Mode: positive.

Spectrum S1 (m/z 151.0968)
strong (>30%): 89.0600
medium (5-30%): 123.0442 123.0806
Tentatively Triethylene glycol, OCCOCCOCCO or a related isomer (C6H14O4, [M+H]+). Class: Organooxygen compounds. RT 57 s.
Peaks:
89.0600 C4H9O2+ (loss of C2H6O2)
Possible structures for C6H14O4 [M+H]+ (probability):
Triethylene glycol, OCCOCCOCCO (0.45)
not listed (0.55)

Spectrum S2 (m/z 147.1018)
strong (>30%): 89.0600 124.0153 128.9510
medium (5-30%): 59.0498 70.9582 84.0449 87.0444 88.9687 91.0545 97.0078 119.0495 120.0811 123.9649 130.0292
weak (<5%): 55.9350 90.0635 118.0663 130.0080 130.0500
Likely formula C7H14O3 ([M+H]+, ion C7H15O3+). RT 57 s.

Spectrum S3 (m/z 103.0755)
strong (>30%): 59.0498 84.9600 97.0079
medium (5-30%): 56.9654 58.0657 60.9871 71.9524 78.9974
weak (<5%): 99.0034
Composition C5H11O2+; not identified further. Much of the strong signal is not assigned to this ion. RT 57 s.

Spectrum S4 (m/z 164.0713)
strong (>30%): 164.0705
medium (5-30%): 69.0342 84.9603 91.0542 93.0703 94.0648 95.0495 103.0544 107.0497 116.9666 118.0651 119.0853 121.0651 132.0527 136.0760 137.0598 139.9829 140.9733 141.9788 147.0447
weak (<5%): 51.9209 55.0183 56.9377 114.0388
Likely formula C9H9NO2 ([M+H]+, ion C9H10NO2+). RT 58 s.
Peaks:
164.0705 C9H10NO2+ precursor
147.0447 C9H7O2+ (loss of NH3)
137.0598 C8H9O2+ (loss of HCN)
136.0760 C8H10NO+ (loss of CO)
121.0651 C8H9O+ (loss of HNCO)
118.0651 C8H8N+ (loss of CH2O2)
107.0497 C7H7O+ (loss of C2H3NO)
103.0544 C8H7+ (loss of CH3NO2)
95.0495 C6H7O+ (loss of C3H3NO)
94.0648 C6H8N+ (loss of C3H2O2)
93.0703 C7H9+ (loss of C2HNO2)
91.0542 C7H7+ (loss of C2H3NO2)
69.0342 C4H5O+ (loss of C5H5NO)
55.0183 C3H3O+ (loss of C6H7NO)

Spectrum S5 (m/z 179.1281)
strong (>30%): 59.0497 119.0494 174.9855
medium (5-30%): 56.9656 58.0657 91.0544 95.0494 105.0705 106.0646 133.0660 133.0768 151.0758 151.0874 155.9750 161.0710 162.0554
Composition C8H19O4+; not identified further. This scan alone may not settle the call. RT 59 s.

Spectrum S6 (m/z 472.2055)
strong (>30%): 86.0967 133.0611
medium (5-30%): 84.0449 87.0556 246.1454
Best ion formula, uncertain: C19H30N5O9+. RT 60 s.
Peaks:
246.1454 C10H20N3O4+
133.0611 C4H9N2O3+
87.0556 C3H7N2O+
86.0967 C5H12N+
84.0449 C4H6NO+
Possible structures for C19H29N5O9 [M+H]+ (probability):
CC(C)CC(NC(=O)C(CC(=O)O)NC(=O)C1CCC(=O)N1)C(=O)NC(CC(N)=O)C(=O)O (in silico) (0.15)
not listed (0.85)

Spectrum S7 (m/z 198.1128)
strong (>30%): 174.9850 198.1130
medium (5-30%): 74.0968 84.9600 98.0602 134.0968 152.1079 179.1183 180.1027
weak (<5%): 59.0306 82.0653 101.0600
Composition C10H16NO3+; not identified further. RT 60 s.
Peaks:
198.1130 C10H16NO3+ precursor
180.1027 C10H14NO2+ (loss of H2O)
152.1079 C9H14NO+ (loss of CH2O2)
134.0968 C9H12N+ (loss of CH2O2 + H2O)
101.0600 C5H9O2+ (loss of C5H7NO)
98.0602 C5H8NO+ (loss of C5H8O2)
82.0653 C5H8N+ (loss of C5H8O3)
74.0968 C4H12N+ (loss of C6H4O3)

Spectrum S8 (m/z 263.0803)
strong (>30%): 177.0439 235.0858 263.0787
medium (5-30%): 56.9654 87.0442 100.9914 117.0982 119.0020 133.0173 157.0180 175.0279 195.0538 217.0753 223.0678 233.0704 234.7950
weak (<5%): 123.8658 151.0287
Likely metal adduct ion. RT 60 s.

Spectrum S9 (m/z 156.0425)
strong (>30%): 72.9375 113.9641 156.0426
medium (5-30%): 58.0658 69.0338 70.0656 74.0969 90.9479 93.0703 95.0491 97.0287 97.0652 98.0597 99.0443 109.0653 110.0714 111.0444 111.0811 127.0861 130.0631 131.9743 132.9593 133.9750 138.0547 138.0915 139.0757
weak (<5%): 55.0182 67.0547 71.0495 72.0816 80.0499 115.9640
Neutral losses: H3PO4 to 58.0658. Low-mass fragments fit 111.0444 C6H7O2+, 97.0287 C5H5O2+, 80.0499 C5H6N+, 72.0816 C4H10N+, 58.0658 C3H8N+, 55.0182 C3H3O+. No formula scored well. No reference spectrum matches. RT 61 s.

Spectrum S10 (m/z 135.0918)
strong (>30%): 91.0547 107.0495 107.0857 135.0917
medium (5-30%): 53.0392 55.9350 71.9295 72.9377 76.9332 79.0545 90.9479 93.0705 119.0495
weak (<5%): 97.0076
Composition C8H11N2+; not identified further. RT 65 s.

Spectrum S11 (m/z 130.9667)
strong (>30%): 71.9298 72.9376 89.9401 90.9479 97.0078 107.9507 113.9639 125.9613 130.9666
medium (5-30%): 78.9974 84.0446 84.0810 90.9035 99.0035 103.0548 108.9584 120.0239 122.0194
Probably not a sample metabolite as such: iron adduct ion, FeC2H5NO2+. RT 66 s.

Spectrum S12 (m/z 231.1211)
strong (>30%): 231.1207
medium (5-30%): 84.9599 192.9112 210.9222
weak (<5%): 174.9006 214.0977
Likely inorganic or metal-containing ion. RT 70 s.

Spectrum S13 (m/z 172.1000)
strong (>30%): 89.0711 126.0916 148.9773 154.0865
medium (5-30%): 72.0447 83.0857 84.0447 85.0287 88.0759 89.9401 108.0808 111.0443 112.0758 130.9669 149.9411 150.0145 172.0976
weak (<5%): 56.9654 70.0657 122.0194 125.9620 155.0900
Likely formula C8H13NO3 ([M+H]+, ion C8H14NO3+). RT 70 s.
Peaks:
172.0976 C8H14NO3+ precursor
154.0865 C8H12NO2+ (loss of H2O)
126.0916 C7H12NO+ (loss of CH2O2)
112.0758 C6H10NO+ (loss of C2H4O2)
111.0443 C6H7O2+ (loss of C2H7NO)
108.0808 C7H10N+ (loss of CH2O2 + H2O)
88.0759 C4H10NO+ (loss of C4H4O2)
85.0287 C4H5O2+ (loss of C4H9NO)
84.0447 C4H6NO+ (loss of C4H8O2)
83.0857 C6H11+ (loss of C2H3NO3)
72.0447 C3H6NO+ (loss of C5H8O2)
70.0657 C4H8N+ (loss of C4H6O3)

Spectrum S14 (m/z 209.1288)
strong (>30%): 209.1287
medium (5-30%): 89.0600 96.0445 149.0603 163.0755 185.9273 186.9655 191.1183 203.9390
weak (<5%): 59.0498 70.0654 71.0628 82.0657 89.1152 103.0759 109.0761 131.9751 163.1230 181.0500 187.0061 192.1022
Best ion formula, uncertain: C11H17N2O2+. RT 70 s.
Peaks:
209.1287 C11H17N2O2+ precursor
192.1022 C11H14NO2+ (loss of NH3)
191.1183 C11H15N2O+ (loss of H2O)
163.1230 C10H15N2+ (loss of CH2O2)
163.0755 C10H11O2+ (loss of CH6N2)
149.0603 C9H9O2+ (loss of C2H8N2)
109.0761 C6H9N2+ (loss of C5H8O2)
103.0759 C5H11O2+ (loss of C6H6N2)
96.0445 C5H6NO+ (loss of C6H11NO)
82.0657 C5H8N+ (loss of C6H9NO2)
70.0654 C4H8N+ (loss of C7H9NO2)
59.0498 C3H7O+ (loss of C8H10N2O)

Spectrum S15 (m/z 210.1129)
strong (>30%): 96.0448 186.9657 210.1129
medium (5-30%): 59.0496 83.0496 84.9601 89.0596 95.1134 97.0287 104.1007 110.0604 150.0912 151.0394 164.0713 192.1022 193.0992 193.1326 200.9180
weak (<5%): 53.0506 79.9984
Likely formula C11H15NO3 ([M+H]+, ion C11H16NO3+). RT 71 s.
Peaks:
210.1129 C11H16NO3+ precursor
192.1022 C11H14NO2+ (loss of H2O)
164.0713 C9H10NO2+ (loss of C2H6O)
151.0394 C8H7O3+ (loss of C3H9N)
150.0912 C9H12NO+ (loss of C2H4O2)
110.0604 C6H8NO+ (loss of C5H8O2)
97.0287 C5H5O2+ (loss of C6H11NO)
96.0448 C5H6NO+ (loss of C6H10O2)
83.0496 C5H7O+ (loss of C6H9NO2)
59.0496 C3H7O+ (loss of C8H9NO2)

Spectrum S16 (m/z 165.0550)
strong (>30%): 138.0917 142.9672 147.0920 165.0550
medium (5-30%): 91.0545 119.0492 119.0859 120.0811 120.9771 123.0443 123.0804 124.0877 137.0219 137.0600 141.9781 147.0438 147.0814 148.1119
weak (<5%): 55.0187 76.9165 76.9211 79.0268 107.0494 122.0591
Best ion formula, uncertain: C9H9O3+. RT 72 s.

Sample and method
Sample origin: Homo sapiens
MS platform: Q Exactive
Study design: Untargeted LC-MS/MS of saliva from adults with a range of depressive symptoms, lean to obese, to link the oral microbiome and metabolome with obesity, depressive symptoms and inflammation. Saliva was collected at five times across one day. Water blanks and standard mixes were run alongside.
Sample metadata: extract: 80% methanol; time: 16:00 h; material: saliva
Study: SEED - Saliva Dataset
